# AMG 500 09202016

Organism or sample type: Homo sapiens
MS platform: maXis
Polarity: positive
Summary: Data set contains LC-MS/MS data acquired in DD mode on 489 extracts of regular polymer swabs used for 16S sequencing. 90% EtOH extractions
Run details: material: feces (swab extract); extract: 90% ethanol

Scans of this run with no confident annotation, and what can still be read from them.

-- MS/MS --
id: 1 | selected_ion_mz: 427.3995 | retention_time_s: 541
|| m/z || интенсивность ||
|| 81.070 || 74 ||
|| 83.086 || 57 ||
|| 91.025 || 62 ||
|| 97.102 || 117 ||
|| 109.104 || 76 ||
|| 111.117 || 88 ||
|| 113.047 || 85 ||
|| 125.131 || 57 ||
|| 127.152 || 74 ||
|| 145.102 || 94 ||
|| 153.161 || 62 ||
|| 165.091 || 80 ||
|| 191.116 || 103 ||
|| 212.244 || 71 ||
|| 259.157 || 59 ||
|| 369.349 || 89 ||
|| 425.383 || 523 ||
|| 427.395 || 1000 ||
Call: By mass alone: 125.131 C9H17+, 111.117 C8H15+, 97.102 C7H13+, 83.086 C6H11+, 81.070 C6H9+.

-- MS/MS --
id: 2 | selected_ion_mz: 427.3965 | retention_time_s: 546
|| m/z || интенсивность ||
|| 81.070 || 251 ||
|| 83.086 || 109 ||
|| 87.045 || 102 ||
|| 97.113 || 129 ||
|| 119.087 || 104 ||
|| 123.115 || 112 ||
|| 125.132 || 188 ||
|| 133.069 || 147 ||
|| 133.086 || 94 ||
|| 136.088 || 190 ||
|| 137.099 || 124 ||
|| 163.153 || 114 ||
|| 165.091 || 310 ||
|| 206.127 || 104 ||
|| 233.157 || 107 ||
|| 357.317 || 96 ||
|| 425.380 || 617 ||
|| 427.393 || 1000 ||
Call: By mass alone: 125.132 C9H17+, 87.045 C4H7O2+, 83.086 C6H11+, 81.070 C6H9+.

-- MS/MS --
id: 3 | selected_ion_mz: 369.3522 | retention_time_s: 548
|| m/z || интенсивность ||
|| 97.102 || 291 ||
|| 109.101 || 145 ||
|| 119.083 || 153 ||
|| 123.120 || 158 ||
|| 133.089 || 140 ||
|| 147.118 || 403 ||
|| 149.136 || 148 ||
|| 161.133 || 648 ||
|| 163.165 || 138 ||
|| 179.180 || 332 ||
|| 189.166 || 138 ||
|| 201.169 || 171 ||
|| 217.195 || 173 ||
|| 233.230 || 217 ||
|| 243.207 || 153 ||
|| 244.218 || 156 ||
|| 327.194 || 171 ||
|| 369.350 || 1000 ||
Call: Composition C27H45+; not identified further.

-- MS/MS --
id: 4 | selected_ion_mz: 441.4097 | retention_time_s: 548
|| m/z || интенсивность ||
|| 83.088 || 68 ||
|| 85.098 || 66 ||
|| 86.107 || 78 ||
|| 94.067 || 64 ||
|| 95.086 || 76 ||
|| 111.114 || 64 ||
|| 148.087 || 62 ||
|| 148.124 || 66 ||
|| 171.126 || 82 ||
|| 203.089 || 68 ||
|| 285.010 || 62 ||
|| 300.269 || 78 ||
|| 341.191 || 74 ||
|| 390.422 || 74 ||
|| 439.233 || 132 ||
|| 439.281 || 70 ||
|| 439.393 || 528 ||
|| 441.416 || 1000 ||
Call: By mass alone: 95.086 C7H11+. Candidate ion formulas, none certain: C31H53O+ (26% of fragment height).

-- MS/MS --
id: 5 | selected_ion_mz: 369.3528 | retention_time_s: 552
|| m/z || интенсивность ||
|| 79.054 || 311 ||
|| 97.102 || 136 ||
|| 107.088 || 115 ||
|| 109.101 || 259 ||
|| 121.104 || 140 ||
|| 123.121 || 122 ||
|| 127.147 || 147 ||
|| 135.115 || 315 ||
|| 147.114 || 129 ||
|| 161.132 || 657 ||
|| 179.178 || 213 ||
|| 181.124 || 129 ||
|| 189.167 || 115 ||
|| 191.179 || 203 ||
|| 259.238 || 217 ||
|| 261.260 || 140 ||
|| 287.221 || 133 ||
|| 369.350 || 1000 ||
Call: Best ion formula, uncertain: C27H45+.

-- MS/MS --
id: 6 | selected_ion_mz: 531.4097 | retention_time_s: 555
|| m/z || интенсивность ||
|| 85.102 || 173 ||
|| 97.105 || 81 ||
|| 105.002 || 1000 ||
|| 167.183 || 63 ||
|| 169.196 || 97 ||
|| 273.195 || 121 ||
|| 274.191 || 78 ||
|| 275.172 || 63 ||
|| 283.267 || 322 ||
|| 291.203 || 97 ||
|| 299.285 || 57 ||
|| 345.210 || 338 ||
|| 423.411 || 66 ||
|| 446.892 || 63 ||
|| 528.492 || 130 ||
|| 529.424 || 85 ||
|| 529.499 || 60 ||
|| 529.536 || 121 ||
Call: Composition C30H59O5S+; not identified further. Much of the strong signal is not assigned to this ion.

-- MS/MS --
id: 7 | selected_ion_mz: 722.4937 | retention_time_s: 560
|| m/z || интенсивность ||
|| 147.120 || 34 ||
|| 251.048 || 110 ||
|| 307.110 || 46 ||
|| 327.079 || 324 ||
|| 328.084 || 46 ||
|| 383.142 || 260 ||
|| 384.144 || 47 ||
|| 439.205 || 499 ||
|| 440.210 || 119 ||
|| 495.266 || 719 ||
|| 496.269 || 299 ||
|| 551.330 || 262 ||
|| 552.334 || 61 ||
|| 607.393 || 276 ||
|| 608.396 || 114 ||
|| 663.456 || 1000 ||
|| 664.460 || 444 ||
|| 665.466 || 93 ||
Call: Best ion formula, uncertain: C44H69NO5P+.
Peak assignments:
  663.456 C42H64O4P+ loss of C2H5NO
  551.330 C34H48O4P+
  495.266 C30H40O4P+
  439.205 C26H32O4P+

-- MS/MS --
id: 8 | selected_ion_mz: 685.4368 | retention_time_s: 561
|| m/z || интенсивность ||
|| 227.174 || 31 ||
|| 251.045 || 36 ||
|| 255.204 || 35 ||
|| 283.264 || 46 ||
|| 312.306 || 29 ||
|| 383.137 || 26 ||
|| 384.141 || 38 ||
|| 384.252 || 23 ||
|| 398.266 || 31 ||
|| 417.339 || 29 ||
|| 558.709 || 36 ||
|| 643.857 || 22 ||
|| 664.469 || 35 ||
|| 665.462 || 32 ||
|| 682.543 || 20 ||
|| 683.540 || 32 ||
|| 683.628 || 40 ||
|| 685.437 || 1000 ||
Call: Composition C42H63NaO4P+; not identified further. Another ion of the same compound would help confirm this.

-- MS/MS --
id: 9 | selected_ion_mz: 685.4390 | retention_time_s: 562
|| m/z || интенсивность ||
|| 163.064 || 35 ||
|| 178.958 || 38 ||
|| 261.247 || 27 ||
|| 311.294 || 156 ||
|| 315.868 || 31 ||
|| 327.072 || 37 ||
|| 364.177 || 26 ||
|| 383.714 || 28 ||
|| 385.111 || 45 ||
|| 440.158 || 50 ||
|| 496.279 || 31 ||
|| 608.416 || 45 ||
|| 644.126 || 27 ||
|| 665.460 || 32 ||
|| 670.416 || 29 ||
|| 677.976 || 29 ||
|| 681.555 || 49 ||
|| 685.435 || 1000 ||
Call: Best ion formula, uncertain: C42H63NaO4P+. Another ion of the same compound would help confirm this.

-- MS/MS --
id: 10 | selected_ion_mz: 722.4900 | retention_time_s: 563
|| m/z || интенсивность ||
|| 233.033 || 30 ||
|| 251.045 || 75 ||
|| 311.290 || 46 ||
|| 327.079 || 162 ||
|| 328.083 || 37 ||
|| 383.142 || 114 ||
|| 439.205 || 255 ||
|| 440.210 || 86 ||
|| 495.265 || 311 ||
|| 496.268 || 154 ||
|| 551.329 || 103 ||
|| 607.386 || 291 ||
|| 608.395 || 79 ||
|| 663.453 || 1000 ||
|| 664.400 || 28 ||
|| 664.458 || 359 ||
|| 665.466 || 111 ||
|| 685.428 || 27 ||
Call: Best ion formula, uncertain: C44H69NO5P+.
Peak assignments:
  665.466 C42H66O4P+ loss of C2H3NO
  663.453 C42H64O4P+ loss of C2H5NO
  607.386 C38H56O4P+
  551.329 C34H48O4P+
  495.265 C30H40O4P+
  439.205 C26H32O4P+
  251.045 C12H12O4P+

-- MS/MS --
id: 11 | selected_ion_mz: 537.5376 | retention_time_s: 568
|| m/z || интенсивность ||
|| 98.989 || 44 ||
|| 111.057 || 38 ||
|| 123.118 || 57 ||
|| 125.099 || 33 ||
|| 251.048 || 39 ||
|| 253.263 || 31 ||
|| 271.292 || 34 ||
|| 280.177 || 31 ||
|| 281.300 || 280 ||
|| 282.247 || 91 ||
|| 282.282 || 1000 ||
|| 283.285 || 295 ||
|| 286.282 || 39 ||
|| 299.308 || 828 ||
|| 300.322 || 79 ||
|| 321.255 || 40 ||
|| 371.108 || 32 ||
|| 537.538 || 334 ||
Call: Composition C34H69N2O2+; not identified further. A better scan would help confirm this.

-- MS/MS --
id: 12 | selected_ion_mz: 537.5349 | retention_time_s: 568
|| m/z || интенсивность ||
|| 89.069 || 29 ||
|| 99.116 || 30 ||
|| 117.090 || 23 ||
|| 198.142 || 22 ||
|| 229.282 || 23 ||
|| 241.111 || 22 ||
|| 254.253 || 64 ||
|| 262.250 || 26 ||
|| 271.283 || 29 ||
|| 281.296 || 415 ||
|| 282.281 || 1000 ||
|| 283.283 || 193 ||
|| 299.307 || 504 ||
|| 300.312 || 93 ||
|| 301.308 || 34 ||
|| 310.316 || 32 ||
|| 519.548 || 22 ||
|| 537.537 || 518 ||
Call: Composition C34H69N2O2+; not identified further. A better scan would help confirm this.

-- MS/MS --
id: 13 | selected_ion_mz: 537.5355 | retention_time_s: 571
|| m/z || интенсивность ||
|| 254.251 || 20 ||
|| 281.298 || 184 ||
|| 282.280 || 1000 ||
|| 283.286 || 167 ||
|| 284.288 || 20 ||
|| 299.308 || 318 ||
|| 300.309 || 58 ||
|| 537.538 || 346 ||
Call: Tentatively N-[2-(hexadecanoylamino)ethyl]hexadecanamide, CCCCCCCCCCCCCCCC(=O)NCCNC(=O)CCCCCCCCCCCCCCC or a related isomer (C34H68N2O2, [M+H]+). Likely class: Fatty Acyls. A better scan would help confirm this.
Chance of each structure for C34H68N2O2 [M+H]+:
  0.62 N-[2-(hexadecanoylamino)ethyl]hexadecanamide, CCCCCCCCCCCCCCCC(=O)NCCNC(=O)CCCCCCCCCCCCCCC
  0.38 something else
Peak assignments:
  537.538 precursor
  282.280 C18H36NO+

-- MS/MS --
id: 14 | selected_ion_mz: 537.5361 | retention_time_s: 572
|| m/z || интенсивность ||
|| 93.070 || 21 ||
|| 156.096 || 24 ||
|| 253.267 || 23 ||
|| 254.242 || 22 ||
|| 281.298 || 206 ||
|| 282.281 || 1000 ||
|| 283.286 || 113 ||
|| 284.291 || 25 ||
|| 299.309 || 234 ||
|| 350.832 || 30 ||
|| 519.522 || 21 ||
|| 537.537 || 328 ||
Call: Composition C34H69N2O2+; not identified further. A better scan would help confirm this.

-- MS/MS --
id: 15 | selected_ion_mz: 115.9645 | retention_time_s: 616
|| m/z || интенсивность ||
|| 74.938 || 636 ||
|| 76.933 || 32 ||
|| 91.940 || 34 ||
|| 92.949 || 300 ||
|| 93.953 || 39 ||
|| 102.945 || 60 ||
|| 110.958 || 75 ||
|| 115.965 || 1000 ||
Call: Reads as inorganic or metal-containing ion.

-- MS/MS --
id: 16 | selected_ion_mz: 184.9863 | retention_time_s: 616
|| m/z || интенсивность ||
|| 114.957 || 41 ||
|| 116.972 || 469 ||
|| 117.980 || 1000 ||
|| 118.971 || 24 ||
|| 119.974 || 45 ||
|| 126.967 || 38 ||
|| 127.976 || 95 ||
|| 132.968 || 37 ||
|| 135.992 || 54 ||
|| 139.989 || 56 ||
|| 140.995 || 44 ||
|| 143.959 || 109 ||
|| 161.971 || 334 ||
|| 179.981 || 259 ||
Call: Reads as inorganic or metal-containing ion.

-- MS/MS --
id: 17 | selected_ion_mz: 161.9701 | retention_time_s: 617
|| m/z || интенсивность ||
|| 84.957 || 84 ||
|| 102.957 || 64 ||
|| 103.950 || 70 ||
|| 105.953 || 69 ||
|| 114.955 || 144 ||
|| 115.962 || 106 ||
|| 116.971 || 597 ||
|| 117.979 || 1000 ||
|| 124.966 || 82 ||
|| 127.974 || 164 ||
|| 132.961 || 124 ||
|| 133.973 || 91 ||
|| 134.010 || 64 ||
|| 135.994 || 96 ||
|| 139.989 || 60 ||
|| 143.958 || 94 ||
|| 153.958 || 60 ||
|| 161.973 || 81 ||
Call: Reads as inorganic or metal-containing ion.

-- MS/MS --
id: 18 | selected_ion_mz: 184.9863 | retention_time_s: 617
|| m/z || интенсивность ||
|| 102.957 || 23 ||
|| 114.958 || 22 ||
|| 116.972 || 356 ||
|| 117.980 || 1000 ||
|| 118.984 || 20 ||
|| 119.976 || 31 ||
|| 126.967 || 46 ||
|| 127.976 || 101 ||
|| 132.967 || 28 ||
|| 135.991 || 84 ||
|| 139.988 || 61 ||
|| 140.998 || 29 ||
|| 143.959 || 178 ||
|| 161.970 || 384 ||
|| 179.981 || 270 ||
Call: Reads as inorganic or metal-containing ion.

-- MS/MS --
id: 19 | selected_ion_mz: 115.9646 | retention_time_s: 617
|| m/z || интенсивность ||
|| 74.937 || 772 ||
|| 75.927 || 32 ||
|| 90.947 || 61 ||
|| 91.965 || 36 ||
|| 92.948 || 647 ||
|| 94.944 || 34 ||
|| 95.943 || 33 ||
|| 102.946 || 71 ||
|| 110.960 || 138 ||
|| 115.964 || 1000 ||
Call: Reads as inorganic or metal-containing ion.

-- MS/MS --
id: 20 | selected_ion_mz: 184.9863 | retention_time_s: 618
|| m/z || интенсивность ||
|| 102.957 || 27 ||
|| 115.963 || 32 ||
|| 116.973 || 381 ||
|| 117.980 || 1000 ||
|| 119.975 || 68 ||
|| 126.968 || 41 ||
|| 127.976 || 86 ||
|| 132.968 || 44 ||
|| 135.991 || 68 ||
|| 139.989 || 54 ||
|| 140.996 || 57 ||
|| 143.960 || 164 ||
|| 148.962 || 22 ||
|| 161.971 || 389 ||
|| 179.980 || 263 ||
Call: Reads as inorganic or metal-containing ion.

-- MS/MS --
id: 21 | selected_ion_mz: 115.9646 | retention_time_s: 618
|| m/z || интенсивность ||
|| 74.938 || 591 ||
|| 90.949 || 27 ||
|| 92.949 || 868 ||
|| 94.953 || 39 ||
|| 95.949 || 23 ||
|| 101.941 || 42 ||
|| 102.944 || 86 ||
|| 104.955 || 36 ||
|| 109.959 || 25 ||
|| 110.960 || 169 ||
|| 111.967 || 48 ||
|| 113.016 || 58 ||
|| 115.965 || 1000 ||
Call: Reads as inorganic or metal-containing ion.

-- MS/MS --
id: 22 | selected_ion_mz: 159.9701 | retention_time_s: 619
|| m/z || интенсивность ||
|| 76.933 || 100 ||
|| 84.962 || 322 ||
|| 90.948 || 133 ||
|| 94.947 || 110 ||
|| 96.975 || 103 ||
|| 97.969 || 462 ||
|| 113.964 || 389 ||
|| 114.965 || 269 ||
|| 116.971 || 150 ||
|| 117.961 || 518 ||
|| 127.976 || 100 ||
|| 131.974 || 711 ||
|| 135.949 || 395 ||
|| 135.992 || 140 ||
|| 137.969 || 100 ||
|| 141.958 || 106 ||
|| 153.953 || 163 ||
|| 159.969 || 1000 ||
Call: Best ion formula, uncertain: C4H2NO4S+.

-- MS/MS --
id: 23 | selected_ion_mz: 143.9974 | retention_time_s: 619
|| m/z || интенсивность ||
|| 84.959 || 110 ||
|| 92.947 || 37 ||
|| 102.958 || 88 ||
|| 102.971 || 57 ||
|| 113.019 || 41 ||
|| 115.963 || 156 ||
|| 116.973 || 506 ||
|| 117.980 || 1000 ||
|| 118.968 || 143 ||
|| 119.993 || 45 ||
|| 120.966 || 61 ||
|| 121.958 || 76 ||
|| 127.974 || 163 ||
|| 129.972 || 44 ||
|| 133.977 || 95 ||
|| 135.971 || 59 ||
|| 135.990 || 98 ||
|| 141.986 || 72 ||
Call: Reads as inorganic or metal-containing ion.

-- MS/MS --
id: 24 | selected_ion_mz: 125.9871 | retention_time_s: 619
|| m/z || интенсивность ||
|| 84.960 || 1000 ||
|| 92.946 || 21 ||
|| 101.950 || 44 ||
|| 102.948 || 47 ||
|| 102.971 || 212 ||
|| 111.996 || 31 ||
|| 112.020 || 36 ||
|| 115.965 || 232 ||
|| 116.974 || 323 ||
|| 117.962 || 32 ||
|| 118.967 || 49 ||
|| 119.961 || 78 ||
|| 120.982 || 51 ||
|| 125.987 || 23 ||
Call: Reads as inorganic or metal-containing ion.

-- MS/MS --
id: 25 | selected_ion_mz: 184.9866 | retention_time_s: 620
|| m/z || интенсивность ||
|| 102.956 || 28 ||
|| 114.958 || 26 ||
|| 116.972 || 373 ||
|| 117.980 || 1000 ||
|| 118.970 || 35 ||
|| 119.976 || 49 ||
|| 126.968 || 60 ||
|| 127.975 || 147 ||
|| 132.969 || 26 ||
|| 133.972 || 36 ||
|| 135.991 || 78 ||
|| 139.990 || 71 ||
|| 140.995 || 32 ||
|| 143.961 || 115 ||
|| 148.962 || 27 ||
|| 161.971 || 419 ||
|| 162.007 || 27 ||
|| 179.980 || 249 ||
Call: Reads as inorganic or metal-containing ion.
